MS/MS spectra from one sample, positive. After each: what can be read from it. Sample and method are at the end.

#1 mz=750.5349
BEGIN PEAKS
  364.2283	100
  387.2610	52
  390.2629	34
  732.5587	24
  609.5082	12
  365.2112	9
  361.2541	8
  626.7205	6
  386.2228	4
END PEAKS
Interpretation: Likely the lipid PE O-38:6 (C43H76NO7P, [M+H]+). This scan alone may not settle the call. Retention time: 4809 s.
Annotated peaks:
  m/z 609.5082 C40H67NO3+•

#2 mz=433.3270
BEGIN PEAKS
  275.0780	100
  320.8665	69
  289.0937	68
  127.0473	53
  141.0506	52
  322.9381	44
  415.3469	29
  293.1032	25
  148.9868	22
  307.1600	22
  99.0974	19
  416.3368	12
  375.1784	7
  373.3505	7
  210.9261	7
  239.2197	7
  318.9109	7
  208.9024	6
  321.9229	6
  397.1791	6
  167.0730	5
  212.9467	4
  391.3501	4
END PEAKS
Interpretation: Ion formula probably C27H45O4+. Much of the strong signal is not assigned to this ion. Retention time: 4690 s.

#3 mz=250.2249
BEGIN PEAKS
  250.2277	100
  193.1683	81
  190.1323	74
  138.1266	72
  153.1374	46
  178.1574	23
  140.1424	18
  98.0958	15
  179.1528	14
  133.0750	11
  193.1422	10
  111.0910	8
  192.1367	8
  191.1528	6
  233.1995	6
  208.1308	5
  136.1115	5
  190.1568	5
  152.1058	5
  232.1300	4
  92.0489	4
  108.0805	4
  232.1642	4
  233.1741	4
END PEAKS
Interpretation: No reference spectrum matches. Formula: undetermined. Low-mass fragments fit 153.1374 C9H17N2+, 140.1424 C9H18N+, 138.1266 C9H16N+, 98.0958 C6H12N+. Retention time: 4716 s.

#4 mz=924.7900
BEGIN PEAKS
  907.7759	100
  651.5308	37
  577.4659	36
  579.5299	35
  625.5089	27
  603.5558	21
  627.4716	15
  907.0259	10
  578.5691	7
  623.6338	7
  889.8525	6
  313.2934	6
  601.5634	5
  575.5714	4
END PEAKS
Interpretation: Ion formula probably C59H106NO6+. This scan alone may not settle the call. Retention time: 4603 s.

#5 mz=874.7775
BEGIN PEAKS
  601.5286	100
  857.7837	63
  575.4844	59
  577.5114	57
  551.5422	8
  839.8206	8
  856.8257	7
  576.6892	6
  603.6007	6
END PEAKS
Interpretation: Ion formula probably C55H104NO6+. Retention time: 4656 s.

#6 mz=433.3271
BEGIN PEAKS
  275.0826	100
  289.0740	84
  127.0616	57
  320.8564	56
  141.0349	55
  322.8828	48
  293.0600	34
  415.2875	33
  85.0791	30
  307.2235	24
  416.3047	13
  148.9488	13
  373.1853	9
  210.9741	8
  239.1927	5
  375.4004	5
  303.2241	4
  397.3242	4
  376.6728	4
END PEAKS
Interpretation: Ion formula probably C27H45O4+. Much of the strong signal is not assigned to this ion. Retention time: 4500 s.

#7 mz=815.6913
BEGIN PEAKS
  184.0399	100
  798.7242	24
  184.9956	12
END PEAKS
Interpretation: Ion formula probably C47H96N2O6P+. Retention time: 4773 s.

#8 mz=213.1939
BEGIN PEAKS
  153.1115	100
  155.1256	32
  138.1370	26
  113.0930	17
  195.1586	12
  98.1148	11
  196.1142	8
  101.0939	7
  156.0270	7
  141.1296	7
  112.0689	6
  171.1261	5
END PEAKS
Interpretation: Ion formula probably C12H25N2O+. This scan alone may not settle the call. Much of the strong signal is not assigned to this ion. Retention time: 4691 s.

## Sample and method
Organism or sample type: Mus musculus
This injection: method: LC-MS/MS lipidomics, HSS T3 column, Velos Orbitrap, positive mode; strain: C57BL/6J; material: lung
Title: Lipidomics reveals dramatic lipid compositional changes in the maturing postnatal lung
